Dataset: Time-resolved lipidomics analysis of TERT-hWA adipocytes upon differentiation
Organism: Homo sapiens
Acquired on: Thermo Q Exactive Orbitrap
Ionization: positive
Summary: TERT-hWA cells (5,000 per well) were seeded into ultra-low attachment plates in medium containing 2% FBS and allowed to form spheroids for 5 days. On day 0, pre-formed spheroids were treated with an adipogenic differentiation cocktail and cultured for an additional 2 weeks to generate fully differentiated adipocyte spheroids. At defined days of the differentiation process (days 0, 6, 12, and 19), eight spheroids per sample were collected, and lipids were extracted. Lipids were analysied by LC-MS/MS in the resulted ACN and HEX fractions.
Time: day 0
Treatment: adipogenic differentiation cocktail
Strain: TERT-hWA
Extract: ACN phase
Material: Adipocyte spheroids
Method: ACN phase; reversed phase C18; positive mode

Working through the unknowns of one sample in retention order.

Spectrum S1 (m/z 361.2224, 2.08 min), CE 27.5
# Low abundance
97.0059 / 97.0090
# Less abundant
65.9798 / 164.9209 / 224.8763 / 245.1386 [C12H21O5+ (piece *C(O)(CC(=O)OCCCC)C(=O)OCCCC)] / 157.0135 [C6H5O5+]
# Abundant
129.0186 [C5H5O4+] / 185.0812 [C9H13O4+]
Call: [M+H]+ of C18H32O7, probably Tributyl citrate, CCCCOC(=O)CC(O)(CC(=O)OCCCC)C(=O)OCCCC. Class: Carboxylic acids and derivatives. (p = 0.80).
Chance of each structure for C18H32O7 [M+H]+: Tributyl citrate, CCCCOC(=O)CC(O)(CC(=O)OCCCC)C(=O)OCCCC: 80% | tris(2-methylpropyl) 2-hydroxypropane-1,2,3-tricarboxylate, CC(C)COC(=O)CC(O)(CC(=O)OCC(C)C)C(=O)OCC(C)C: 5% | none of these: 15%

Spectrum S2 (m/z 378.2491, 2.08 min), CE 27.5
# Low abundance
151.0970 [C6H15O4+] / 89.0604 [C4H9O2+] / 259.1544 [C13H23O5+] / 286.2954 / 57.0708 [C4H9+ (piece *CCCC)] / 302.3329 / 168.1647 / 350.8908 / 173.0537 / 356.7068 / 194.9802 / 50.9501
# Less abundant
245.1392 [C12H21O5+ (piece *C(O)(CC(=O)OCCCC)C(=O)OCCCC)] / 157.0135 [C6H5O5+] / 97.0084
# Abundant
185.0812 [C9H13O4+] / 129.0185 [C5H5O4+] / 164.9209
Call: [M+NH4]+ of C18H32O7, probably Tributyl citrate, CCCCOC(=O)CC(O)(CC(=O)OCCCC)C(=O)OCCCC. Class: Carboxylic acids and derivatives. (p = 0.70).
Chance of each structure for C18H32O7 [M+NH4]+: Tributyl citrate, CCCCOC(=O)CC(O)(CC(=O)OCCCC)C(=O)OCCCC: 70% | tris(2-methylpropyl) 2-hydroxypropane-1,2,3-tricarboxylate, CC(C)COC(=O)CC(O)(CC(=O)OCC(C)C)C(=O)OCC(C)C: 5% | dibutyl 2-(1-butylperoxyethenyl)-2-hydroxybutanedioate, C=C(OOCCCC)C(O)(CC(=O)OCCCC)C(=O)OCCCC: 3% | none of these: 22%

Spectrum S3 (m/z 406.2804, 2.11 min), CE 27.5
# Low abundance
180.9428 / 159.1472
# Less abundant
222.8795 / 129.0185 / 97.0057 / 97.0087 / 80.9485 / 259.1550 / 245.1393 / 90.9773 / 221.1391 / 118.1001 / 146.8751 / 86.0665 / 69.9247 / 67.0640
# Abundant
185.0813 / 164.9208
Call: Tentative composition C20H40NO7+. Much of the strong signal is not assigned to this ion.

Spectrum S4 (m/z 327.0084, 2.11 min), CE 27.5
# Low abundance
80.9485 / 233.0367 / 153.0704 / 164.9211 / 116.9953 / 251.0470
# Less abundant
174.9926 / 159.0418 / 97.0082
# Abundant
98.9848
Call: Tentative composition C9H19Cl3O4P+. The spectrum may be mixed.

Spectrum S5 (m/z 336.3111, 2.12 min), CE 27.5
# Less abundant
82.9456 / 57.0707 [C4H9+] / 97.0063 / 85.1018 [C6H13+] / 97.0088 / 164.9212 / 149.1171 [C7H17O3+] / 111.1364 / 87.0198 / 277.2126 / 213.1852 / 286.1331
# Abundant
89.0604 / 151.0967 [C6H15O4+] / 80.9485 / 71.0863 [C5H11+] / 133.0863
Call: Likely Triethylene Glycol Monododecyl Ether, CCCCCCCCCCCCOCCOCCOCCO or a close isomer (C18H38O4, [M+NH4]+). Class: Organooxygen compounds. (p = 0.72).
Chance of each structure for C18H38O4 [M+NH4]+: Triethylene Glycol Monododecyl Ether, CCCCCCCCCCCCOCCOCCOCCO: 72% | 2-[2-(2-dodecan-2-yloxyethoxy)ethoxy]ethanol, CCCCCCCCCCC(C)OCCOCCOCCO: 5% | 2-[2-(2-dodecan-3-yloxyethoxy)ethoxy]ethanol, CCCCCCCCCC(CC)OCCOCCOCCO: 4% | none of these: 19%

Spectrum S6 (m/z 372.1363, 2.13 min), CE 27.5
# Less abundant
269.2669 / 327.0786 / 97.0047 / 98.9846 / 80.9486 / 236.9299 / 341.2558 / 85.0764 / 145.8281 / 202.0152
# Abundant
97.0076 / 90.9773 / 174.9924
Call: Small ions: 85.0764 C4H9N2+. Formula: undetermined. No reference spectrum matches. The spectrum may be mixed.

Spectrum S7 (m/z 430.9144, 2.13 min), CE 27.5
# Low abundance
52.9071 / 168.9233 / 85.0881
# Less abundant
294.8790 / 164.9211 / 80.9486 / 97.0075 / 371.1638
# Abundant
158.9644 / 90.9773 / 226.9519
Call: Reads as salt cluster ion (C6H6O12Na7+). (p = 0.84)

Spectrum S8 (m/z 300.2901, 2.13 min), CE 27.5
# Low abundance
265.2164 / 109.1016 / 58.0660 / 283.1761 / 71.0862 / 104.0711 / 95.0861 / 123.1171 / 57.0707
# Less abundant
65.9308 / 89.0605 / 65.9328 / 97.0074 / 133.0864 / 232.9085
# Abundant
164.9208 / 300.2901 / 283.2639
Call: Tentative composition C18H38NO2+. Much of the strong signal is not assigned to this ion. The spectrum may be mixed.
